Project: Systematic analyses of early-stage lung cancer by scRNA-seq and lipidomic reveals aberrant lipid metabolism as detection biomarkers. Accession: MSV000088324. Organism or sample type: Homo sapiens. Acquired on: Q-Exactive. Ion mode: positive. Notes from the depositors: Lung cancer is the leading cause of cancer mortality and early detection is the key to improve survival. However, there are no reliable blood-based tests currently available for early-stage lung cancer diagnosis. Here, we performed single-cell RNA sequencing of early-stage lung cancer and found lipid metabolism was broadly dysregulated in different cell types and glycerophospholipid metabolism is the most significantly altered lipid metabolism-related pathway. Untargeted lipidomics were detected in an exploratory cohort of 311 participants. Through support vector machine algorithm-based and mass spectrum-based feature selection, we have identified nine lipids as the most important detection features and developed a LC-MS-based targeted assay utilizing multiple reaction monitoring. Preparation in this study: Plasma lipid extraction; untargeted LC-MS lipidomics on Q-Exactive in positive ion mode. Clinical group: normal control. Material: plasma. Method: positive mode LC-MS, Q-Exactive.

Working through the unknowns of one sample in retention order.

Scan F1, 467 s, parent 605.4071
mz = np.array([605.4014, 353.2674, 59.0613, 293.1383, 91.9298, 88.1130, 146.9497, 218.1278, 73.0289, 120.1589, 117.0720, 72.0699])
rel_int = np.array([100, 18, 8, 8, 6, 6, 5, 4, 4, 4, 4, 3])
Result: By mass alone: 88.1130 C5H14N+, 73.0289 C3H5O2+, 59.0613 C2H7N2+. No confident formula. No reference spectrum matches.

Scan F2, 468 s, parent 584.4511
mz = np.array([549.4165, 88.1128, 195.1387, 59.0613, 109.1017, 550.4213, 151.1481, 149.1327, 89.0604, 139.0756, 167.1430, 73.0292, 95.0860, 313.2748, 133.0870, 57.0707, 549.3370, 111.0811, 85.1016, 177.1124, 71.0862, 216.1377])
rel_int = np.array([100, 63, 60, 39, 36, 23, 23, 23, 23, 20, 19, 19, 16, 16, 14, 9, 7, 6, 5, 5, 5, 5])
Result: Ion formula probably C33H62NO7+.
Assigned peaks: m/z 57.0707 C4H9+; m/z 71.0862 C5H11+; m/z 73.0292 C3H5O2+; m/z 85.1016 C6H13+; m/z 95.0860 C7H11+; m/z 109.1017 C8H13+; m/z 111.0811 C7H11O+; m/z 139.0756 C8H11O2+; m/z 149.1327 C11H17+; m/z 151.1481 C11H19+; m/z 167.1430 C11H19O+; m/z 195.1387 C12H19O2+; m/z 313.2748 C19H37O3+; m/z 549.4165 C33H57O6+ loss of H2O + NH3

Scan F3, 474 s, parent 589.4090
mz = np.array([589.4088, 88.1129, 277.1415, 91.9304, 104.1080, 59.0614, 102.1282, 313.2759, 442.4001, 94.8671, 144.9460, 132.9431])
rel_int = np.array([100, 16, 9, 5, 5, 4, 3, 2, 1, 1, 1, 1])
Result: Ion formula probably C33H58NaO7+. Another ion of the same compound would help confirm this.

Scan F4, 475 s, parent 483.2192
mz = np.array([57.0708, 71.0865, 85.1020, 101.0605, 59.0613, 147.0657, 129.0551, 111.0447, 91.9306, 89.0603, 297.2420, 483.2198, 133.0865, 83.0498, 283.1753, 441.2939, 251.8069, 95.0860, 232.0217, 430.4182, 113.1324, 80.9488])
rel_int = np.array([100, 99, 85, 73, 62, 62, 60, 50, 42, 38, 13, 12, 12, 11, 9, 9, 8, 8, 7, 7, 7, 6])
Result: By mass alone: 113.1324 C8H17+, 95.0860 C7H11+, 89.0603 C4H9O2+, 85.1020 C6H13+, 71.0865 C5H11+, 59.0613 C2H7N2+, 57.0708 C4H9+. Possible markers: 89.0603 (polyethylene glycol unit). Formula candidates: C19H35N2O12+ 0.24. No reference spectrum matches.

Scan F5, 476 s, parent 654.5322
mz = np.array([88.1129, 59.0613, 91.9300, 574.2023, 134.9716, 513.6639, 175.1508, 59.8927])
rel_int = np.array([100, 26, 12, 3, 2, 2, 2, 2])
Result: By mass alone: 88.1129 C5H14N+, 59.0613 C2H7N2+. No confident formula. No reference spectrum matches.

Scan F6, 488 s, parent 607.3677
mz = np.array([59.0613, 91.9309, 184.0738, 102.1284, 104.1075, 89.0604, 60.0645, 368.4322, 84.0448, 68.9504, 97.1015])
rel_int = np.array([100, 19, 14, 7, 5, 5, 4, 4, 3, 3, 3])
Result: By mass alone: 104.1075 C5H14NO+, 102.1284 C6H16N+, 59.0613 C2H7N2+. No confident formula. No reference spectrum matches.

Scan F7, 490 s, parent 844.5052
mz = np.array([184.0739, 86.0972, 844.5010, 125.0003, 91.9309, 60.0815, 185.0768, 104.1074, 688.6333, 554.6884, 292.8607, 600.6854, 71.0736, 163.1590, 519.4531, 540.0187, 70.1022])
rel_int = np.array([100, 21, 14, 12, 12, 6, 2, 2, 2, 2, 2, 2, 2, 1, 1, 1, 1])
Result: By mass alone: 86.0972 C5H12N+, 60.0815 C3H10N+. No confident formula. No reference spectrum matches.

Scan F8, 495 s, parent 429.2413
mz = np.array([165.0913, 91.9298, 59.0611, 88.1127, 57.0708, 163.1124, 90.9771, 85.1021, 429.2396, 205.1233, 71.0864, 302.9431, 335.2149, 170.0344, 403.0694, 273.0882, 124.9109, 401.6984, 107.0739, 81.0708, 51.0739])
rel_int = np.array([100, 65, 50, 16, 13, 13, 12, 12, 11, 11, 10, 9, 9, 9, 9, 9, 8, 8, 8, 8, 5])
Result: By mass alone: 88.1127 C5H14N+, 85.1021 C6H13+, 81.0708 C6H9+, 71.0864 C5H11+, 59.0611 C2H7N2+, 57.0708 C4H9+. No confident formula. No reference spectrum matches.

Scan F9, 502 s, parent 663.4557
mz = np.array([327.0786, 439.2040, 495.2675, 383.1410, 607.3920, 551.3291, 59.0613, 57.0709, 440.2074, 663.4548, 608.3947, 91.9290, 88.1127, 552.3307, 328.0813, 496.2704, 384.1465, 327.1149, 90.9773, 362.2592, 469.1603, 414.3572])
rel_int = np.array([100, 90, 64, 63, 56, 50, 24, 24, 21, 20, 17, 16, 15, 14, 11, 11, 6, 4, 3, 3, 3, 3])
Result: Likely Tris(2,4-di-tert-butylphenyl)phosphate, CC(C)(C)c1ccc(OP(=O)(Oc2ccc(C(C)(C)C)cc2C(C)(C)C)Oc2ccc(C(C)(C)C)cc2C(C)(C)C)c(C(C)(C)C)c1 or a close isomer (C42H63O4P, [M+H]+).
Assigned peaks: m/z 57.0709 C4H9+; m/z 327.0786 C18H16O4P+; m/z 327.1149 C19H20O3P+; m/z 383.1410 C22H24O4P+; m/z 439.2040 C26H32O4P+; m/z 495.2675 C30H40O4P+; m/z 551.3291 C34H48O4P+; m/z 607.3920 C38H56O4P+ loss of C4H8; m/z 663.4548 C42H64O4P+ (precursor)
Chance of each structure for C42H63O4P [M+H]+: Tris(2,4-di-tert-butylphenyl)phosphate, CC(C)(C)c1ccc(OP(=O)(Oc2ccc(C(C)(C)C)cc2C(C)(C)C)Oc2ccc(C(C)(C)C)cc2C(C)(C)C)c(C(C)(C)C)c1 0.42; other 0.58

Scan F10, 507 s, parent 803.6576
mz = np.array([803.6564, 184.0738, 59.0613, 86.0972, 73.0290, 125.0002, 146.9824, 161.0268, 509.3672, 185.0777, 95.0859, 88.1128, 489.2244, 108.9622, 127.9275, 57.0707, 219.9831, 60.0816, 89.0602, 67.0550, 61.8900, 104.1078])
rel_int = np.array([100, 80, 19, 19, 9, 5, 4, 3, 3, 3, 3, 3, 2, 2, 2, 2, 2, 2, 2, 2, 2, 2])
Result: By mass alone: 86.0972 C5H12N+, 73.0290 C3H5O2+, 59.0613 C2H7N2+. No confident formula. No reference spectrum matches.

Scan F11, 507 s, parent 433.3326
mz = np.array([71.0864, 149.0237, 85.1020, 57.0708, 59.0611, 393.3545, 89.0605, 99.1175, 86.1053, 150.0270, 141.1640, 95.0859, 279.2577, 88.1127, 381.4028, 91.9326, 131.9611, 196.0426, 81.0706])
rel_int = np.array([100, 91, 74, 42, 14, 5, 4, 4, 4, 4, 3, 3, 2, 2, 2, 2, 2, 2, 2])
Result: Ion C27H45O4+, likely [M+H]+ of C27H44O4; structure open. Likely class: Benzene and substituted derivatives.
Assigned peaks: m/z 57.0708 C4H9+; m/z 71.0864 C5H11+; m/z 85.1020 C6H13+; m/z 149.0237 C8H5O3+
Chance of each structure for C27H44O4 [M+H]+: CC(C)CCCCCCCOC(=O)c1ccccc1C(=O)OCCCCCCC(C)C 0.14; 2-O-decyl 1-O-nonyl benzene-1,2-dicarboxylate, CCCCCCCCCCOC(=O)c1ccccc1C(=O)OCCCCCCCCC 0.09; other 0.77

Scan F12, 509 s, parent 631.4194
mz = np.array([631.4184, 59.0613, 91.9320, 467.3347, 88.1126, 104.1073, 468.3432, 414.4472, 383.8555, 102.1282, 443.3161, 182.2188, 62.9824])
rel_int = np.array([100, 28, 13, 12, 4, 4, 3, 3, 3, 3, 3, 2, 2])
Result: By mass alone: 104.1073 C5H14NO+, 102.1282 C6H16N+, 88.1126 C5H14N+, 59.0613 C2H7N2+. No confident formula. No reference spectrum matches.

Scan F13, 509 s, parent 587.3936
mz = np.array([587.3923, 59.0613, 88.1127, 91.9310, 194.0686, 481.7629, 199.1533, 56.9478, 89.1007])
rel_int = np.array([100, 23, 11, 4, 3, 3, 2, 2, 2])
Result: By mass alone: 88.1127 C5H14N+, 59.0613 C2H7N2+. No confident formula. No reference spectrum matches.

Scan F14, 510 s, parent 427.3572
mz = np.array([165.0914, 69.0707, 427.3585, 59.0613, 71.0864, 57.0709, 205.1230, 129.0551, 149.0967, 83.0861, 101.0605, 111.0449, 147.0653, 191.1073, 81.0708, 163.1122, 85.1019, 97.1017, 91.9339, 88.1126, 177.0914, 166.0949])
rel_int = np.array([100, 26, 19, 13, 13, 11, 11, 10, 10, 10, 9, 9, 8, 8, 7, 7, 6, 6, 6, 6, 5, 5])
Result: Tentatively CC(C)=CCCC(C)=CCCC(C)CCCC1(C)CCc2c(C)c(O)c(C)c(C)c2O1 or a related isomer (C29H46O2, [M+H]+).
Assigned peaks: m/z 57.0709 C4H9+; m/z 69.0707 C5H9+; m/z 71.0864 C5H11+; m/z 81.0708 C6H9+; m/z 83.0861 C6H11+; m/z 85.1019 C6H13+; m/z 97.1017 C7H13+; m/z 101.0605 C5H9O2+; m/z 111.0449 C6H7O2+; m/z 149.0967 C10H13O+; m/z 163.1122 C11H15O+; m/z 165.0914 C10H13O2+; m/z 177.0914 C11H13O2+; m/z 191.1073 C12H15O2+; m/z 205.1230 C13H17O2+; m/z 427.3585 C29H47O2+ (precursor)
Chance of each structure for C29H46O2 [M+H]+: CC(C)=CCCC(C)=CCCC(C)CCCC1(C)CCc2c(C)c(O)c(C)c(C)c2O1 0.29; other 0.71

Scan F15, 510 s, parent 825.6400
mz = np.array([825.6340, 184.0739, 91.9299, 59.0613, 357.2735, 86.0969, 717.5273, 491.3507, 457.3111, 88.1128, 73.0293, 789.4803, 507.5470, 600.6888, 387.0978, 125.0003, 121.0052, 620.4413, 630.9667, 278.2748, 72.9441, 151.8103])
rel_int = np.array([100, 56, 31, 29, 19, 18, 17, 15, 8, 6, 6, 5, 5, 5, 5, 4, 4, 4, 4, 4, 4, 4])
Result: By mass alone: 88.1128 C5H14N+, 86.0969 C5H12N+, 73.0293 C3H5O2+, 59.0613 C2H7N2+. No confident formula. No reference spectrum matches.

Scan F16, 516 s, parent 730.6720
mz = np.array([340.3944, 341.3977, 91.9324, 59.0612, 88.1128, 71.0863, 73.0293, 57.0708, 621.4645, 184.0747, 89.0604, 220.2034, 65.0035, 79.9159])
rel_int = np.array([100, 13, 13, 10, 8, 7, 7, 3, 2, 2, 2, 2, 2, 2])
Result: By mass alone: 88.1128 C5H14N+, 73.0293 C3H5O2+, 71.0863 C5H11+, 59.0612 C2H7N2+. No confident formula. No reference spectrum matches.

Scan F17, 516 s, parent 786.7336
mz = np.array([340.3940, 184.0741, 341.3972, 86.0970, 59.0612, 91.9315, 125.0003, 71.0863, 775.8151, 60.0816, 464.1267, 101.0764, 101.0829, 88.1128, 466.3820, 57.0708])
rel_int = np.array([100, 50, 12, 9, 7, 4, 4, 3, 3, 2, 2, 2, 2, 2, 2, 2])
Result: By mass alone: 86.0970 C5H12N+, 59.0612 C2H7N2+. No confident formula. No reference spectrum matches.

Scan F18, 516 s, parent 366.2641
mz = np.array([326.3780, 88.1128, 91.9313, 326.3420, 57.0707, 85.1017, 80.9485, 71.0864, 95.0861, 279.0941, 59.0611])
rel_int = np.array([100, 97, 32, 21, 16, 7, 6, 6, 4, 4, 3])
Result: Ion formula probably C21H36NO4+. Some main peaks are unassigned, so the spectrum may be mixed.

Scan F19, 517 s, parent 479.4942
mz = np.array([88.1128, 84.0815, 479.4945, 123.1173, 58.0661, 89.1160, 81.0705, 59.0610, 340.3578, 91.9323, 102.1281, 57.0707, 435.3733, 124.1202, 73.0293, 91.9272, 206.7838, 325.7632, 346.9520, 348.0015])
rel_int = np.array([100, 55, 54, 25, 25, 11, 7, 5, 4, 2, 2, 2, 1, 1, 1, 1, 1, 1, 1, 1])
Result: Ion C31H63N2O+, likely [M+H]+ of C31H62N2O; structure open.
Assigned peaks: m/z 58.0661 C3H8N+; m/z 59.0610 C2H7N2+; m/z 81.0705 C6H9+; m/z 84.0815 C5H10N+; m/z 88.1128 C5H14N+; m/z 123.1173 C9H15+; m/z 340.3578 C22H46NO+; m/z 479.4945 C31H63N2O+ (precursor)
Chance of each structure for C31H62N2O [M+H]+: CCCCCCCCCCCCCCCCCCCCCC(=O)NC1CC(C)(C)NC(C)(C)C1 (in silico) 0.20; other 0.80

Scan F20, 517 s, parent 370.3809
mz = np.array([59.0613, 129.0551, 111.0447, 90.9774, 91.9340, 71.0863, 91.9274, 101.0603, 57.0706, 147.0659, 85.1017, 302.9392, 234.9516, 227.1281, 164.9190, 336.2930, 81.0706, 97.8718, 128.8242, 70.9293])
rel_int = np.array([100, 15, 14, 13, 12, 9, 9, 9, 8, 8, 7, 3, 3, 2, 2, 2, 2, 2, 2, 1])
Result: By mass alone: 85.1017 C6H13+, 71.0863 C5H11+, 59.0613 C2H7N2+, 57.0706 C4H9+. No confident formula. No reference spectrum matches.

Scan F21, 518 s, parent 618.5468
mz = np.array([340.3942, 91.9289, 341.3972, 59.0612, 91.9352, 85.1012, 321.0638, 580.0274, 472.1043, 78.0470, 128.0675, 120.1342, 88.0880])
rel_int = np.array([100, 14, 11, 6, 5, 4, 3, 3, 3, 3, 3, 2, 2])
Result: Ion formula probably C39H72NO4+.
Assigned peaks: m/z 85.1012 C6H13+; m/z 340.3942 C23H50N+

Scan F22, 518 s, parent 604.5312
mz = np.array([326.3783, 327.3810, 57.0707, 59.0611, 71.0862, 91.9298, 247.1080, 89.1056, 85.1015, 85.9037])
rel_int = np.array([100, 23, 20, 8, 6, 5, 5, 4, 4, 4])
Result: Ion formula probably C38H70NO4+.
Assigned peaks: m/z 57.0707 C4H9+; m/z 71.0862 C5H11+; m/z 326.3783 C22H48N+
